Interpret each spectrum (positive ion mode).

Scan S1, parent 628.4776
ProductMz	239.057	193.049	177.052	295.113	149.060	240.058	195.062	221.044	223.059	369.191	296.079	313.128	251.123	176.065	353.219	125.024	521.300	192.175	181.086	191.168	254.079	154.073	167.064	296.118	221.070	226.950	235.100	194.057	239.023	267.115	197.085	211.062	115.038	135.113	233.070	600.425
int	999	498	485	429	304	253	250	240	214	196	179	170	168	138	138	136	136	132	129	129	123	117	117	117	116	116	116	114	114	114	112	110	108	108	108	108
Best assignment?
Small ions: 125.024 C6H5O3+, 115.038 C5H7O3+. Observed at 647 s.

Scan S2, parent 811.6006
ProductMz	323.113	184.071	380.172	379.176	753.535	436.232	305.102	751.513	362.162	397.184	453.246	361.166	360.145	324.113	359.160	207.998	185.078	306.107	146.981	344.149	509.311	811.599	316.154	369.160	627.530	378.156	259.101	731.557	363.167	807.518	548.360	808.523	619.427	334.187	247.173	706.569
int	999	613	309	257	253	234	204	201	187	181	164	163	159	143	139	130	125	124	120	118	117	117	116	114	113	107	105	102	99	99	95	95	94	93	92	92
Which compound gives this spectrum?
Best ion formula, uncertain: C45H84N2O8P+. This scan alone may not settle the call. Observed at 648 s.

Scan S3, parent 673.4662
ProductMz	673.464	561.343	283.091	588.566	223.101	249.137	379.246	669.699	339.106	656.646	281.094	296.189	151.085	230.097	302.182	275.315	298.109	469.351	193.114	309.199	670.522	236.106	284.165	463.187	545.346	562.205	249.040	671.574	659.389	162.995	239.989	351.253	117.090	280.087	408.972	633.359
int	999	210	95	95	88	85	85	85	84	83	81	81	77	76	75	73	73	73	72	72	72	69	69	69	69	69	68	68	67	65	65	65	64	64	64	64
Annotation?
Best ion formula, uncertain: C40H65O8+. This scan alone may not settle the call. Observed at 649 s.

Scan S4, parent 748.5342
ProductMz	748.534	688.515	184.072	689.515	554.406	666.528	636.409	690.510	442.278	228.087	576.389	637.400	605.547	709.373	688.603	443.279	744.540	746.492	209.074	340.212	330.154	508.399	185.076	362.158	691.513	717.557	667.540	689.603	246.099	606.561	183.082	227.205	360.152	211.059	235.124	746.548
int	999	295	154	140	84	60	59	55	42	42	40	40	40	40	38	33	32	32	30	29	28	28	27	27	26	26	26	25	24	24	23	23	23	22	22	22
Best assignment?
Neutral losses: C2H4O2 to 688.515. Observed at 657 s.

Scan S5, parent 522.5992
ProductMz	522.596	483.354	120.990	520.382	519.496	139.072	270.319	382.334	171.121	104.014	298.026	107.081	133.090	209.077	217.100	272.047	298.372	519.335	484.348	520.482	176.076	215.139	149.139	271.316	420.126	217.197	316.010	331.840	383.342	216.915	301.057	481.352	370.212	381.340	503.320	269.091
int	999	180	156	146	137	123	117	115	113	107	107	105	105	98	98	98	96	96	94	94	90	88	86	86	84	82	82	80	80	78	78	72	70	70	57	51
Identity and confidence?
Best ion formula, uncertain: C36H76N+. This scan alone may not settle the call. Some main peaks are unassigned, so the spectrum may be mixed. Observed at 657 s.

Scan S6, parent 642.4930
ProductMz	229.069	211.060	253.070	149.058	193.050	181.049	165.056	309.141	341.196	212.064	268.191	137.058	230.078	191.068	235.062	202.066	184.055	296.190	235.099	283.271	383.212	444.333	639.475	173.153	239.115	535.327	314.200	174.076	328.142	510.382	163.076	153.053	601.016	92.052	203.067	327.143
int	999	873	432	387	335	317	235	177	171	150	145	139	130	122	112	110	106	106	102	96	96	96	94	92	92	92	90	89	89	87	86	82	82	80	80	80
label	C10H13O6+	C10H11O5+	C12H13O6+	C9H9O2+	C10H9O4+	C9H9O4+	-	-	C18H29O6+	-	C15H26NO3+	C8H9O2+	-	-	-	-	-	-	-	-	-	C24H46NO6+ (loss of C12H22O2)	-	C10H21O2+	-	-	-	C7H12NO4+	-	C29H52NO6+ (loss of C7H16O2)	-	C8H9O3+	-	-	-	C16H23O7+
What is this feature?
Best ion formula, uncertain: C36H68NO8+. This scan alone may not settle the call. Confidence 0.69. Observed at 662 s.

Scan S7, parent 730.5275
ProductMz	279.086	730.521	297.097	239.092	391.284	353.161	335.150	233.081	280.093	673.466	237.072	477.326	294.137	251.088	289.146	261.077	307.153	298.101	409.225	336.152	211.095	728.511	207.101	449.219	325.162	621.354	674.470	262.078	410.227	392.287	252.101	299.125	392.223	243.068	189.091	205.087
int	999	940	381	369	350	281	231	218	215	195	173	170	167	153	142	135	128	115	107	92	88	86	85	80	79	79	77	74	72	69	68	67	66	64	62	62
label	C15H11N4O2+	C44H68N5O4+ (precursor)	C15H13N4O3+	C13H11N4O+	-	-	C19H19N4O2+	-	-	C41H61N4O4+ (loss of C3H7N)	-	-	-	-	-	C15H9N4O+	C18H19N4O+	-	C23H29N4O3+	-	C11H15O4+	-	C12H15O3+	C25H29N4O4+	C18H21N4O2+	-	-	-	-	-	C16H14NO2+	-	-	-	C12H13O2+	-
Identity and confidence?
Tentatively Ibrexafungerp, CC(C)C(C)C1(C)CCC2(C)C3CCC4C5(COCC4(C)C(OCC(C)(N)C(C)(C)C)C(n4ncnc4-c4ccncc4)C5)C3=CCC2(C)C1C(=O)O or a related isomer (C44H67N5O4, [M+H]+). This scan alone may not settle the call. Confidence 0.51. Observed at 666 s.

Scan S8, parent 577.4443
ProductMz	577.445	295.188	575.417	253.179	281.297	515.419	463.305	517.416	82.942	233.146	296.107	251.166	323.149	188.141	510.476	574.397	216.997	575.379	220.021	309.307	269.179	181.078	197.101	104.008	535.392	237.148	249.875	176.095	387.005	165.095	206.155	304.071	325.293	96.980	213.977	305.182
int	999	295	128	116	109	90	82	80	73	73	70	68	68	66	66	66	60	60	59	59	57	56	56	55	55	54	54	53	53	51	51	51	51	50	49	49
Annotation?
Best ion formula, uncertain: C35H61O6+. This scan alone may not settle the call. Observed at 678 s.

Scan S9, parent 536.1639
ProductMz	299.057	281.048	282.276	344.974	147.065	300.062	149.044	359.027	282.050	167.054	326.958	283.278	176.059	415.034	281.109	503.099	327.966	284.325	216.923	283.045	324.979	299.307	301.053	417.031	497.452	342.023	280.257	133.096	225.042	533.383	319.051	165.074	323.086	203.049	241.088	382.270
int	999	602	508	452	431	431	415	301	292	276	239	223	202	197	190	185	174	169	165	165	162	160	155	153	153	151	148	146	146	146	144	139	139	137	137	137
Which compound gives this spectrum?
Likely siloxane background ion. This scan alone may not settle the call. Confidence 0.93. Observed at 690 s.

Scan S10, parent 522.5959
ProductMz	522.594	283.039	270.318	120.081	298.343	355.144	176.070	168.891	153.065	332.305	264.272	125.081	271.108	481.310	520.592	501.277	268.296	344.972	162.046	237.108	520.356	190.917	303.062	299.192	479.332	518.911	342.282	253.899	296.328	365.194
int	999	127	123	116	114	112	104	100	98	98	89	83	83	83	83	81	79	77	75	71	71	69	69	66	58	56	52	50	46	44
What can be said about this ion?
Best ion formula, uncertain: C36H76N+. Observed at 690 s.

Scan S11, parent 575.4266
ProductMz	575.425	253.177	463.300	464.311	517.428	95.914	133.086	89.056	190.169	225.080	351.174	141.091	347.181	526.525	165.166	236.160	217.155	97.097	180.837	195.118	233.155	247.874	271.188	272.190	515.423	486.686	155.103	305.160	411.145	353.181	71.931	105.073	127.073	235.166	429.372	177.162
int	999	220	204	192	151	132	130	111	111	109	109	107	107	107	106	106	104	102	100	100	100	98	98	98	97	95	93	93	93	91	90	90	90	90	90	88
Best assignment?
Best ion formula, uncertain: C33H60NaO6+. This scan alone may not settle the call. Observed at 695 s.

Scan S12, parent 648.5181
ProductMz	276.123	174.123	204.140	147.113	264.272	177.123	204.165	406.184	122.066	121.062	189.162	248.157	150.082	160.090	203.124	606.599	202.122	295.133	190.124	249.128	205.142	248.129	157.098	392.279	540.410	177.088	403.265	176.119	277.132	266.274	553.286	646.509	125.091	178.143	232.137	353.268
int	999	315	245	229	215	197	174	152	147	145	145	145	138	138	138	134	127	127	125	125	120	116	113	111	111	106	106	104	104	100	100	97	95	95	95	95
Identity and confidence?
Best ion formula, uncertain: C39H70NO6+. This ion alone may not settle the call. Observed at 699 s.

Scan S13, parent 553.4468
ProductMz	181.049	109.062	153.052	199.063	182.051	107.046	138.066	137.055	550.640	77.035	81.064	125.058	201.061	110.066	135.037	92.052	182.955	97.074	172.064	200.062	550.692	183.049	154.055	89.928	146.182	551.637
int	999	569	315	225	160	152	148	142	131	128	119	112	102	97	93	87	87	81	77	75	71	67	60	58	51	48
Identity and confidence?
Best ion formula, uncertain: C33H61O6+. This ion alone may not settle the call. Some main peaks are unassigned, so the spectrum may be mixed. Observed at 700 s.

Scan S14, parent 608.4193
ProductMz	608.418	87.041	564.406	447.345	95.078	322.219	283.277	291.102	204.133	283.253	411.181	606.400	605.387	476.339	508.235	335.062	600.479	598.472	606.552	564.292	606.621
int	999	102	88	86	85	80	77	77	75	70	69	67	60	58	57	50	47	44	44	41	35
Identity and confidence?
Best ion formula, uncertain: C36H60NNaO3P+. This ion alone may not settle the call. Observed at 705 s.

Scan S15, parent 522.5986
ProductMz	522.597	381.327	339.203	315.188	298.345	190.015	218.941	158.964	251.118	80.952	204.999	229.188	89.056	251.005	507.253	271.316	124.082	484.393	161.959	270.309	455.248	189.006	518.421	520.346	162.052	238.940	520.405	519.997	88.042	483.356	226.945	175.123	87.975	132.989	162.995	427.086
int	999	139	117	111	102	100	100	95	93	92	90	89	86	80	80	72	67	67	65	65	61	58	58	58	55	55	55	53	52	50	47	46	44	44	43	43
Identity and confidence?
Best ion formula, uncertain: C36H76N+. This scan alone may not settle the call. Observed at 722 s.

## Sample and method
MS platform: maXis
Sample: run type: blank
Title: 3D WinCF Tubes
Tags: cystic fibrosis
Repository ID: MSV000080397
